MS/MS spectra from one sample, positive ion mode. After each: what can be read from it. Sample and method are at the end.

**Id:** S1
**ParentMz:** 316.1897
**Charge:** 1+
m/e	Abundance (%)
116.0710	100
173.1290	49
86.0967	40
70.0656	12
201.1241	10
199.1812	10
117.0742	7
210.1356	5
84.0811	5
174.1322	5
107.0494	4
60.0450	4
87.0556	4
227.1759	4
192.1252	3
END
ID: Fragments with one fitting formula: 116.0710 C5H10NO2+, 86.0967 C5H12N+, 70.0656 C4H8N+. Formula: undetermined. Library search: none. Eluted at 102 s.

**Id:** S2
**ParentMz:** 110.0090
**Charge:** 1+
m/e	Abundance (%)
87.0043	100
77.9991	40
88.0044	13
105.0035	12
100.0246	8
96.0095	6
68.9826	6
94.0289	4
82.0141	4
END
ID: Reads as magnesium adduct ion (MgC3H4NO2+). Confidence 0.94. Eluted at 103 s.

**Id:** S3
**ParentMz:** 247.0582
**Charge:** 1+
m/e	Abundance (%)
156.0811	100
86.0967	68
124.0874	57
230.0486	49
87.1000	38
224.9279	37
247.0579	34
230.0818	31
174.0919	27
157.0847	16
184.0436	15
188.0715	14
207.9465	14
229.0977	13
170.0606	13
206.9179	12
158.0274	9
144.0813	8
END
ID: Fragments with one fitting formula: 124.0874 C6H10N3+, 86.0967 C5H12N+. Formula: undetermined. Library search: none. Eluted at 103 s.

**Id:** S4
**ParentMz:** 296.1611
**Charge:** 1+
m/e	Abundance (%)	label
191.1185	100	C11H15N2O+
254.1505	27	C12H20N3O3+
120.0811	20	C8H10N+
166.0865	12	C9H12NO2+
192.1220	12
86.0966	7	C5H12N+
84.0810	7	C5H10N+
121.0846	6
84.0446	5	C4H6NO+
110.0716	5	C5H8N3+
136.0762	5	C8H10NO+
296.1609	5	C14H22N3O4+ precursor
255.1541	4
233.1294	4	C13H17N2O2+
149.1076	4	C9H13N2+
215.1394	3
232.9224	3
167.0900	3
END
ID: Tentative composition C14H22N3O4+. Confidence 0.66. Eluted at 105 s.
Ranked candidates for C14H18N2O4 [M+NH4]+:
- 2-(2-acetamidopropanoylamino)-3-phenylpropanoic acid, CC(=O)NC(C)C(=O)NC(Cc1ccccc1)C(=O)O (0.15)
- not listed (0.85)

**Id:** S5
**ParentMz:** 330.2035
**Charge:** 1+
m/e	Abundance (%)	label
116.0710	100	C5H10NO2+
187.1447	90	C9H19N2O2+
86.0967	25	C5H12N+
70.0657	21	C4H8N+
215.1395	20	C10H19N2O3+
72.0812	12	C4H10N+
101.0711	12	C4H9N2O+
74.0605	10	C3H8NO+
117.0744	9
188.1482	9
143.1184	7	C7H15N2O+
84.0811	6	C5H10N+
200.1400	4	C9H18N3O2+
267.0988	4
129.1028	4
229.1552	4
142.1233	3
56.0501	3
END
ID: Likely formula C15H27N3O5 ([M+H]+, ion C15H28N3O5+). Class: Carboxylic acids and derivatives. Confidence 0.99. Eluted at 105 s.
Ranked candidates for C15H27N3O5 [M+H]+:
- Thr-Ile-Pro, CCC(C)C(NC(=O)C(N)C(C)O)C(=O)N1CCCC1C(=O)O (0.17)
- Thr-Leu-Pro, CC(C)CC(NC(=O)C(N)C(C)O)C(=O)N1CCCC1C(=O)O (0.09)
- not listed (0.74)

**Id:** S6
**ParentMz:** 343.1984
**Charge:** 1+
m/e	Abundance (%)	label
200.1400	100	C9H18N3O2+
86.0966	54	C5H12N+
116.0709	50	C5H10NO2+
70.0655	35	C4H8N+
228.1347	20	C10H18N3O3+
183.1134	18	C9H15N2O2+
155.1180	15	C8H15N2O+
201.1438	13
201.1241	8	C9H17N2O3+
120.0659	7	C4H10NO3+
84.0810	7	C5H10N+
141.1029	6	C7H13N2O+
138.0919	6	C8H12NO+
213.0882	6	C9H13N2O4+
229.1556	4	C11H21N2O3+
117.0742	4
185.0929	4
72.0811	3
END
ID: Tentatively Asn-Leu-Pro, CC(C)CC(NC(=O)C(N)CC(N)=O)C(=O)N1CCCC1C(=O)O or a related isomer (C15H26N4O5, [M+H]+). Class: Carboxylic acids and derivatives. Confidence 0.52. Eluted at 105 s.
Ranked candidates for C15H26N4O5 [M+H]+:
- Asn-Ile-Pro, CCC(C)C(NC(=O)C(N)CC(N)=O)C(=O)N1CCCC1C(=O)O (0.27)
- Asn-Leu-Pro, CC(C)CC(NC(=O)C(N)CC(N)=O)C(=O)N1CCCC1C(=O)O (0.09)
- not listed (0.64)

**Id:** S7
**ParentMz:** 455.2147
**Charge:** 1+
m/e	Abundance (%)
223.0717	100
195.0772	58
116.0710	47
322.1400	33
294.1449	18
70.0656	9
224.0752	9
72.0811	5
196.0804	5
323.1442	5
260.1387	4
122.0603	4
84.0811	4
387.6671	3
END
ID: Fragments with one fitting formula: 116.0710 C5H10NO2+, 72.0811 C4H10N+, 70.0656 C4H8N+. Candidate ion formulas, none certain: C20H31N4O8+ (78% of fragment height). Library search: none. Eluted at 106 s.

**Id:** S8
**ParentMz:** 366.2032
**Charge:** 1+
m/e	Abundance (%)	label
120.0812	100	C8H10N+
219.1497	42	C13H19N2O+
72.0812	39	C4H10N+
136.0764	15	C8H10NO+
86.0967	15	C5H12N+
142.9485	14
247.1448	13	C14H19N2O2+
84.0811	11	C5H10N+
70.0656	11	C4H8N+
220.1532	10
366.2040	6	C18H28N3O5+ precursor
91.8877	6
356.1041	6
249.1236	5	C13H17N2O3+
277.2582	5
121.0844	5
348.1947	5
129.1023	5	C6H13N2O+
END
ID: Likely formula C18H27N3O5 ([M+H]+, ion C18H28N3O5+). Class: Polypeptides. Confidence 0.97. Eluted at 106 s.
Ranked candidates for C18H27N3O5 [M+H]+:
- Val-Phe-Thr, CC(C)C(N)C(=O)NC(Cc1ccccc1)C(=O)NC(C(=O)O)C(C)O (0.30)
- Phe-Val-Thr, CC(C)C(NC(=O)C(N)Cc1ccccc1)C(=O)NC(C(=O)O)C(C)O (0.03)
- not listed (0.67)

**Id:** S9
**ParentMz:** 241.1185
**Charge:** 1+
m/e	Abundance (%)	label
134.0969	100	C9H12N+
179.0708	79	C10H11O3+
207.0658	58
197.1292	51	C10H17N2O2+
84.0811	25	C5H10N+
161.0600	21	C10H9O2+
102.0916	16	C5H12NO+
130.0868	13	C6H12NO2+
135.1003	11
70.0655	7	C4H8N+
180.0736	7
225.0761	6
151.0757	6	C9H11O2+
123.1172	5	C9H15+
198.1327	5
241.1187	5	C11H17N2O4+ precursor
123.0444	4	C7H7O2+
68.0498	4	C4H6N+
END
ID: Tentative composition C11H17N2O4+. Confidence 0.89. Eluted at 107 s.

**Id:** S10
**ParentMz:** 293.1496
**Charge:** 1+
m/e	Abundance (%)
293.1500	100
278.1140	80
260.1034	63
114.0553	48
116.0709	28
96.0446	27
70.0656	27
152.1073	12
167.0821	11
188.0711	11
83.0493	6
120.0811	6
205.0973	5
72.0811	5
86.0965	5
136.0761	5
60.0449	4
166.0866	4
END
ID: Fragments with one fitting formula: 167.0821 C8H11N2O2+, 152.1073 C9H14NO+, 136.0761 C8H10NO+, 120.0811 C8H10N+, 116.0709 C5H10NO2+, 114.0553 C5H8NO2+, 96.0446 C5H6NO+, 86.0965 C5H12N+, 83.0493 C5H7O+, 72.0811 C4H10N+, 70.0656 C4H8N+, 60.0449 C2H6NO+. Formula: undetermined. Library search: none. Eluted at 107 s.

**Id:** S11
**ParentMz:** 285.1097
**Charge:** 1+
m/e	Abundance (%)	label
116.0710	100	C5H10NO2+
143.1184	46
267.0984	35	C12H15N2O5+
235.1081	31
86.0966	27	C5H12N+
209.0928	23	C10H13N2O3+
70.0656	19	C4H8N+
207.0773	16	C10H11N2O3+
255.0981	15	C11H15N2O5+
221.0923	12	C11H13N2O3+
142.1230	11
268.1011	8
164.0950	8
255.1344	8
252.0744	7
189.1028	7	C11H13N2O+
122.0604	6	C7H8NO+
75.0556	6	C2H7N2O+
END
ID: Tentative composition C12H17N2O6+. Confidence 0.70. Eluted at 107 s.

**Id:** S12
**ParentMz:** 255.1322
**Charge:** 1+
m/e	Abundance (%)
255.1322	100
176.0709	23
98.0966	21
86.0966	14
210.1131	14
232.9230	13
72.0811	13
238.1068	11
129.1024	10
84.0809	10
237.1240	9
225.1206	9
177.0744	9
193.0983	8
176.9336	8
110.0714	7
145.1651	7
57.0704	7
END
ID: Tentative composition C10H20N2NaO4+. Another ion of the same compound would help confirm this. Eluted at 107 s.

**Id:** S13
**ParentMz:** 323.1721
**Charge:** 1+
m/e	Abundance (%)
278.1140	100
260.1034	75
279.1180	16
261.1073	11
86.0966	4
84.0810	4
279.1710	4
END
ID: Neutral losses: C2H7N to 278.1140. Candidate ion formulas, none certain: C15H23N4O4+ (71% of fragment height). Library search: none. Eluted at 108 s.

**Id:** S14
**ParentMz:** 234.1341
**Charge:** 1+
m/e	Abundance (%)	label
104.0708	100	C4H10NO2+
193.9308	14
234.1340	12	C10H20NO5+ precursor
216.1235	11	C10H18NO4+
202.1081	9	C9H16NO4+
146.1181	7	C7H16NO2+
86.0966	7	C5H12N+
88.0395	7	C3H6NO2+
72.0448	6	C3H6NO+
184.0974	6	C9H14NO3+
130.0504	6	C5H8NO3+
124.0762	5	C7H10NO+
198.1134	5	C10H16NO3+
211.9411	5
105.0743	5
85.0650	4	C5H9O+
173.1290	4
87.0443	4
END
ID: [M+H]+ of C10H19NO5; best candidate, uncertain: Methyl pantothenate, COC(=O)CCNC(=O)C(O)C(C)(C)CO. Class: Carboxylic acids and derivatives. Confidence 0.54. Eluted at 108 s.
Ranked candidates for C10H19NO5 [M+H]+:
- Methyl pantothenate, COC(=O)CCNC(=O)C(O)C(C)(C)CO (0.54)
- not listed (0.46)

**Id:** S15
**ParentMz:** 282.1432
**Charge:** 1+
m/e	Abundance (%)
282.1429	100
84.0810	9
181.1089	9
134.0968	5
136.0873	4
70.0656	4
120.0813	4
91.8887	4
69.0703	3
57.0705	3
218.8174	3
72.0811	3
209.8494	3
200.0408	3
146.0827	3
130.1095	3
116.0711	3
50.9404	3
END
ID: Fragments with one fitting formula: 116.0711 C5H10NO2+, 84.0810 C5H10N+, 72.0811 C4H10N+, 70.0656 C4H8N+, 69.0703 C5H9+, 57.0705 C4H9+. Formula: undetermined. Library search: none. Eluted at 109 s.

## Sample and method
Acquired on: maXis II
Study design: A demonstration dataset of food samples (meats, citrus, legumes, lettuces) plus NIST reference samples, analysed by LC-MS for foodomics. The runs cover different foods and no treatment design.
Run type: standard
Data set: Foodomics - Workshop Dataset
